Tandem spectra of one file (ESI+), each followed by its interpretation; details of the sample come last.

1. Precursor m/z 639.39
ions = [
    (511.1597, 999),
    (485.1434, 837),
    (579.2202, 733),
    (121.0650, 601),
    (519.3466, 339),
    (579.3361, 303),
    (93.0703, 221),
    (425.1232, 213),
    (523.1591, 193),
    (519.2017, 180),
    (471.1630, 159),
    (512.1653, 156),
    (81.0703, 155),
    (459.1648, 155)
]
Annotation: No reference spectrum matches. No formula scored well. Fragments with one fitting formula: 121.0650 C8H9O+, 93.0703 C7H9+, 81.0703 C6H9+. It comes off at 6.3 min.

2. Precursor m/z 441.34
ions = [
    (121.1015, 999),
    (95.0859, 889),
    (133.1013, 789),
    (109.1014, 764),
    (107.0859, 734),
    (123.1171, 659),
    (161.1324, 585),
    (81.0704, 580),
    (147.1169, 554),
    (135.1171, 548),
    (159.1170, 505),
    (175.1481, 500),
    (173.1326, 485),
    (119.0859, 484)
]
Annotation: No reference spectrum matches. No formula scored well. Fragments with one fitting formula: 173.1326 C13H17+, 161.1324 C12H17+, 159.1170 C12H15+, 119.0859 C9H11+, 109.1014 C8H13+, 107.0859 C8H11+, 95.0859 C7H11+, 81.0704 C6H9+. It comes off at 6.3 min.

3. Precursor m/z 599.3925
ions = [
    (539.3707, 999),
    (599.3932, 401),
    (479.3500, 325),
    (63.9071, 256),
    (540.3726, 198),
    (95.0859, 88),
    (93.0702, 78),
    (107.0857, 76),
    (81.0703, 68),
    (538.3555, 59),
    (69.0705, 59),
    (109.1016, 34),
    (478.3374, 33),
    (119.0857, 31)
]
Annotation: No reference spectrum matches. No formula scored well. Fragments with one fitting formula: 107.0857 C8H11+, 95.0859 C7H11+, 93.0702 C7H9+, 81.0703 C6H9+, 69.0705 C5H9+. It comes off at 6.3 min.

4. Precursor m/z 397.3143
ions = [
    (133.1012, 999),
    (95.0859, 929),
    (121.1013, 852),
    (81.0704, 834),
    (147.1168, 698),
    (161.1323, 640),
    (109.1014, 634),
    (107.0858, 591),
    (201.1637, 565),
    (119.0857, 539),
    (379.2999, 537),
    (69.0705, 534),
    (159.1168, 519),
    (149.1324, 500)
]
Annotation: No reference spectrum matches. No formula scored well. Fragments with one fitting formula: 161.1323 C12H17+, 159.1168 C12H15+, 149.1324 C11H17+, 119.0857 C9H11+, 109.1014 C8H13+, 107.0858 C8H11+, 95.0859 C7H11+, 81.0704 C6H9+, 69.0705 C5H9+. It comes off at 6.3 min.

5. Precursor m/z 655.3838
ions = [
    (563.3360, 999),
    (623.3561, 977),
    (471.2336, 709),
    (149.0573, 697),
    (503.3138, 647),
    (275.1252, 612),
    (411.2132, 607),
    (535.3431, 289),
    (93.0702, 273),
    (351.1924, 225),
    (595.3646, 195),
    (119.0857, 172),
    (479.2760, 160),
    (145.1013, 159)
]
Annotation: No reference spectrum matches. No formula scored well. Fragments with one fitting formula: 119.0857 C9H11+, 93.0702 C7H9+. It comes off at 6.4 min.

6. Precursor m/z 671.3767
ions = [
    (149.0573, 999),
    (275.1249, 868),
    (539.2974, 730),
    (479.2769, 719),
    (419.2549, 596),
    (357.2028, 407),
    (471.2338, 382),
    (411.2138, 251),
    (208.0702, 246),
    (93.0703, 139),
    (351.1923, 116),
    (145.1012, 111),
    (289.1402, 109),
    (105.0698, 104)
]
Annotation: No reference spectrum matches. No formula scored well. Fragments with one fitting formula: 105.0698 C8H9+, 93.0703 C7H9+. It comes off at 6.4 min.

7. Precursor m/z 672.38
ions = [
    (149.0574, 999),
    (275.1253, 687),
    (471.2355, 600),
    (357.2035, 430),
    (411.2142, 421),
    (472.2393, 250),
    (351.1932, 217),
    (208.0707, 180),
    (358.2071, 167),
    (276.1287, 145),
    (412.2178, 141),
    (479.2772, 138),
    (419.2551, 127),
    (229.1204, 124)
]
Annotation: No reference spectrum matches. No formula scored well. It comes off at 6.4 min.

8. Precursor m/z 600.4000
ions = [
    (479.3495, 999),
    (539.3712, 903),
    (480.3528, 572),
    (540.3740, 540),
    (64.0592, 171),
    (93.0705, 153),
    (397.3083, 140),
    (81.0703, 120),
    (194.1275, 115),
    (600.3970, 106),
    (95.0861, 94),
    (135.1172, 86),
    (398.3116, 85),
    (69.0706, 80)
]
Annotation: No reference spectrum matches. No formula scored well. Fragments with one fitting formula: 95.0861 C7H11+, 93.0705 C7H9+, 81.0703 C6H9+, 69.0706 C5H9+. It comes off at 6.4 min.

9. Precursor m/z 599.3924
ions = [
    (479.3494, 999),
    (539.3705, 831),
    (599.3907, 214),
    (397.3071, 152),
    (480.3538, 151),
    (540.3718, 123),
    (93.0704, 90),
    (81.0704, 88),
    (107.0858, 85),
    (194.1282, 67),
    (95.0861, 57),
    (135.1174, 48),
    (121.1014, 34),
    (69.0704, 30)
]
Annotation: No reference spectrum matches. No formula scored well. Fragments with one fitting formula: 107.0858 C8H11+, 95.0861 C7H11+, 93.0704 C7H9+, 81.0704 C6H9+. It comes off at 6.4 min.

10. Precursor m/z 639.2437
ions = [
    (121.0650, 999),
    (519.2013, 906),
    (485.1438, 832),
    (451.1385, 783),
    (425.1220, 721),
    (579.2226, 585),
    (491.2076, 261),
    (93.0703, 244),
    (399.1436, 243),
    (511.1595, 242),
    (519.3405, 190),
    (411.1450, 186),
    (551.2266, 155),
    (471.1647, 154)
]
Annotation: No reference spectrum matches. No formula scored well. Fragments with one fitting formula: 121.0650 C8H9O+, 93.0703 C7H9+. It comes off at 6.4 min.

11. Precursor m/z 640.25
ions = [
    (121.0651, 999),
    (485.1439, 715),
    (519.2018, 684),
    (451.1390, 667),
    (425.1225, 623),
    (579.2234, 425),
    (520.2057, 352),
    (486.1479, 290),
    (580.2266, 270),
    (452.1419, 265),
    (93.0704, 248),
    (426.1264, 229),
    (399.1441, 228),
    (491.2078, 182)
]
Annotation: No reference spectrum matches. No formula scored well. Fragments with one fitting formula: 121.0651 C8H9O+, 93.0704 C7H9+. It comes off at 6.4 min.

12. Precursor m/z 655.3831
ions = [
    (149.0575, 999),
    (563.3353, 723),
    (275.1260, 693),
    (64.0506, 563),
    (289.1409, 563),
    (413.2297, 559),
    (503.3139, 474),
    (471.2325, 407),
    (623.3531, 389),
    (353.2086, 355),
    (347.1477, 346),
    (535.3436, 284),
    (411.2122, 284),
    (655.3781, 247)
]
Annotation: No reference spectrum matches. No formula scored well. It comes off at 6.4 min.

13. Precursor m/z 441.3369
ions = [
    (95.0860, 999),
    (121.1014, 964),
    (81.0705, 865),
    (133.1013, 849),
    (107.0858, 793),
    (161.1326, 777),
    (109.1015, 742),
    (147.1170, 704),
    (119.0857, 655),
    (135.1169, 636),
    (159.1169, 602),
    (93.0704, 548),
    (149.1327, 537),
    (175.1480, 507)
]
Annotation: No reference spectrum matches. No formula scored well. Fragments with one fitting formula: 161.1326 C12H17+, 159.1169 C12H15+, 149.1327 C11H17+, 119.0857 C9H11+, 109.1015 C8H13+, 107.0858 C8H11+, 95.0860 C7H11+, 93.0704 C7H9+, 81.0705 C6H9+. It comes off at 6.4 min.

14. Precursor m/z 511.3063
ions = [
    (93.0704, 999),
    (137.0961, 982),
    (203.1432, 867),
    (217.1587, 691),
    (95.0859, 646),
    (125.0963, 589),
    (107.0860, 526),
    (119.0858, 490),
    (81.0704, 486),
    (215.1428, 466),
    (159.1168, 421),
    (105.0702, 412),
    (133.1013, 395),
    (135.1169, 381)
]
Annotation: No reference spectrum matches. No formula scored well. Fragments with one fitting formula: 159.1168 C12H15+, 125.0963 C8H13O+, 119.0858 C9H11+, 107.0860 C8H11+, 105.0702 C8H9+, 95.0859 C7H11+, 93.0704 C7H9+, 81.0704 C6H9+. It comes off at 6.4 min.

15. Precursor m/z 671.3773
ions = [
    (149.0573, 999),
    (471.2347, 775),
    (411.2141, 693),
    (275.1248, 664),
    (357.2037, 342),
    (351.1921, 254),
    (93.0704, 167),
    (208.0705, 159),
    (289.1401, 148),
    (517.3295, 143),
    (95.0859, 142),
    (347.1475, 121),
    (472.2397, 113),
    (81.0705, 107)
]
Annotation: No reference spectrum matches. No formula scored well. Fragments with one fitting formula: 95.0859 C7H11+, 93.0704 C7H9+, 81.0705 C6H9+. It comes off at 6.4 min.

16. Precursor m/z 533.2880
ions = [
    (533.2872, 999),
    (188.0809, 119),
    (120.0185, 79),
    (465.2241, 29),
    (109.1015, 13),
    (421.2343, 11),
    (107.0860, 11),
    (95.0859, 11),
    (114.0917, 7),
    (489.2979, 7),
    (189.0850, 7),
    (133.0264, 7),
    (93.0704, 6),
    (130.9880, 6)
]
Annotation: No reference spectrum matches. No formula scored well. Fragments with one fitting formula: 114.0917 C6H12NO+, 109.1015 C8H13+, 107.0860 C8H11+, 95.0859 C7H11+, 93.0704 C7H9+. It comes off at 6.5 min.

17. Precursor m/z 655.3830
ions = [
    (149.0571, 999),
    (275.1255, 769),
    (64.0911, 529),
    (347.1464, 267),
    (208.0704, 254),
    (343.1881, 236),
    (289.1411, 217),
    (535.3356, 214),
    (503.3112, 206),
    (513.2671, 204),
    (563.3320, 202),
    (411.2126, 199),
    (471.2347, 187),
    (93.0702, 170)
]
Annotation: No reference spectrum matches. No formula scored well. Fragments with one fitting formula: 93.0702 C7H9+. It comes off at 6.5 min.

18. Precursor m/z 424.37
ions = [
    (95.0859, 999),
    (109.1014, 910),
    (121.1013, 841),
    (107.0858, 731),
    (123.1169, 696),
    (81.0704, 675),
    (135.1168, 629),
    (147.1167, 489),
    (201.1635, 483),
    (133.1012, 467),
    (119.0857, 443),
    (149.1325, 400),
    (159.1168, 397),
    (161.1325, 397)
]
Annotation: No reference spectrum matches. No formula scored well. Fragments with one fitting formula: 161.1325 C12H17+, 159.1168 C12H15+, 149.1325 C11H17+, 119.0857 C9H11+, 109.1014 C8H13+, 107.0858 C8H11+, 95.0859 C7H11+, 81.0704 C6H9+. It comes off at 6.5 min.

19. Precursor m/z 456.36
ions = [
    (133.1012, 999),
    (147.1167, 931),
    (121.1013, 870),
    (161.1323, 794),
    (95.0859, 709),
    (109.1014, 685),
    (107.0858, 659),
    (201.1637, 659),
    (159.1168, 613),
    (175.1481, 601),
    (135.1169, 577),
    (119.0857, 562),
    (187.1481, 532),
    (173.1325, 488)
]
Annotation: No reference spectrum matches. No formula scored well. Fragments with one fitting formula: 173.1325 C13H17+, 161.1323 C12H17+, 159.1168 C12H15+, 119.0857 C9H11+, 109.1014 C8H13+, 107.0858 C8H11+, 95.0859 C7H11+. It comes off at 6.5 min.

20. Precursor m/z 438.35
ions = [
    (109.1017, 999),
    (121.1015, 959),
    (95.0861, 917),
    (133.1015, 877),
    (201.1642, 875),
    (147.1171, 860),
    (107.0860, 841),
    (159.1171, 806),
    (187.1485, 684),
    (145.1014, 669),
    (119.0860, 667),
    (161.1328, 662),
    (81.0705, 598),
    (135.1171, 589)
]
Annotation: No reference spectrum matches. No formula scored well. Fragments with one fitting formula: 161.1328 C12H17+, 159.1171 C12H15+, 119.0860 C9H11+, 109.1017 C8H13+, 107.0860 C8H11+, 95.0861 C7H11+, 81.0705 C6H9+. It comes off at 6.5 min.

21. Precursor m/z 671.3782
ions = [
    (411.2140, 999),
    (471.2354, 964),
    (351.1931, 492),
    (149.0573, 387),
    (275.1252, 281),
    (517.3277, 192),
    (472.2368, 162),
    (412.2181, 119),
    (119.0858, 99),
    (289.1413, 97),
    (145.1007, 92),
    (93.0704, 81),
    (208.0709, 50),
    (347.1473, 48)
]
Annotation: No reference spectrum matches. No formula scored well. Fragments with one fitting formula: 119.0858 C9H11+, 93.0704 C7H9+. It comes off at 6.5 min.

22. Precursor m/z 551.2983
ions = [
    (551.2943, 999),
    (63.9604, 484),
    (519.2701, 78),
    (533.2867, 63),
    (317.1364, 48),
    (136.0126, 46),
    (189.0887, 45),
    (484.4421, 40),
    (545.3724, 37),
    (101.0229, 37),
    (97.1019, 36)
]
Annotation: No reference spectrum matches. No formula scored well. Fragments with one fitting formula: 101.0229 C4H5O3+, 97.1019 C7H13+. It comes off at 6.5 min.

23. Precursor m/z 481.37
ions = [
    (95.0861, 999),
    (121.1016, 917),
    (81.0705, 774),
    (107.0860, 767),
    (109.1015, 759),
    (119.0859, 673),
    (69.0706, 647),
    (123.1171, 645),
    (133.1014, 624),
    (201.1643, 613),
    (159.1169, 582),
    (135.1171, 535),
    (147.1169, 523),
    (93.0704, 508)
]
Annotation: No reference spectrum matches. No formula scored well. Fragments with one fitting formula: 159.1169 C12H15+, 119.0859 C9H11+, 109.1015 C8H13+, 107.0860 C8H11+, 95.0861 C7H11+, 93.0704 C7H9+, 81.0705 C6H9+, 69.0706 C5H9+. It comes off at 6.5 min.

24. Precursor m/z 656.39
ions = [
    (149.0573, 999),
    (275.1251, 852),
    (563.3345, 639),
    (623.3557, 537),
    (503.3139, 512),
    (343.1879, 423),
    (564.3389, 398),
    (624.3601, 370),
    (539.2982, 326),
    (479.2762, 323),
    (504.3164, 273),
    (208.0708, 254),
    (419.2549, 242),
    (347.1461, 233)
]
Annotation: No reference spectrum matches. No formula scored well. It comes off at 6.5 min.

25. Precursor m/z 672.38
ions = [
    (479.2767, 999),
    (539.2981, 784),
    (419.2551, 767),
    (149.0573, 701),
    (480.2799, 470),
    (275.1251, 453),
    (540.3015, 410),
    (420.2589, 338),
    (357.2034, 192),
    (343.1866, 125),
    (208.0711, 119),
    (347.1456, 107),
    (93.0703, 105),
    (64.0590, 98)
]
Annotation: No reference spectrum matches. No formula scored well. Fragments with one fitting formula: 93.0703 C7H9+. It comes off at 6.5 min.

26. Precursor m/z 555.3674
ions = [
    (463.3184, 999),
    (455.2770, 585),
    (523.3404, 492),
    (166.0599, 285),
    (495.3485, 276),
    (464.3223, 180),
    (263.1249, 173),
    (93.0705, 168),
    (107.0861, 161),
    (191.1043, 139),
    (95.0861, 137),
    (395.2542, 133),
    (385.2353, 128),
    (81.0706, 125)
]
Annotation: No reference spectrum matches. No formula scored well. Fragments with one fitting formula: 107.0861 C8H11+, 95.0861 C7H11+, 93.0705 C7H9+, 81.0706 C6H9+. It comes off at 6.5 min.

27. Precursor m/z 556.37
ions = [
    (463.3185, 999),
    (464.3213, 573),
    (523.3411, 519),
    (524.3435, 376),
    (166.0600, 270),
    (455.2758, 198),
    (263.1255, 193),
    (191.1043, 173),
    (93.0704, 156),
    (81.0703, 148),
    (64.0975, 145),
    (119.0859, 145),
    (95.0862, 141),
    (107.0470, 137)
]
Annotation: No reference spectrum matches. No formula scored well. Fragments with one fitting formula: 119.0859 C9H11+, 95.0862 C7H11+, 93.0704 C7H9+, 81.0703 C6H9+. It comes off at 6.5 min.

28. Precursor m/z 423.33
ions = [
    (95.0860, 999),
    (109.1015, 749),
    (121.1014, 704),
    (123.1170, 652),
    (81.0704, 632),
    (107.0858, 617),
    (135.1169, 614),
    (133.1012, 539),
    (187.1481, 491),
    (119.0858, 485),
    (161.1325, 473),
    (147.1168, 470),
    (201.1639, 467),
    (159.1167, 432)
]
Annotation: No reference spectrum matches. No formula scored well. Fragments with one fitting formula: 161.1325 C12H17+, 159.1167 C12H15+, 119.0858 C9H11+, 109.1015 C8H13+, 107.0858 C8H11+, 95.0860 C7H11+, 81.0704 C6H9+. It comes off at 6.5 min.

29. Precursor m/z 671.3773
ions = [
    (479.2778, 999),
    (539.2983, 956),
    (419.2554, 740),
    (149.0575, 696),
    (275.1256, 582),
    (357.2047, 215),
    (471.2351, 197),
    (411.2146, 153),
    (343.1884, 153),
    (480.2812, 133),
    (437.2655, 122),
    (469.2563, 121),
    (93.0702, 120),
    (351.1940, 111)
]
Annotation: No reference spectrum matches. No formula scored well. Fragments with one fitting formula: 93.0702 C7H9+. It comes off at 6.5 min.

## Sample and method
Sample origin: Euphorbiaceae
Acquired on: Q-Exactive Plus
Study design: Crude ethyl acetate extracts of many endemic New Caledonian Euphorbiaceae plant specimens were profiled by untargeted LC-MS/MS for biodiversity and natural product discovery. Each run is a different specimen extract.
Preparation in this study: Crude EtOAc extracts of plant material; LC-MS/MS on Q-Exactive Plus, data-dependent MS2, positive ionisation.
Extract: ethyl acetate
Material: plant crude extract
Method: Q-Exactive Plus, ddMS2, positive mode
Setting: New Caledonia
Study: New Caledonian Euphorbiaceae part2
Repository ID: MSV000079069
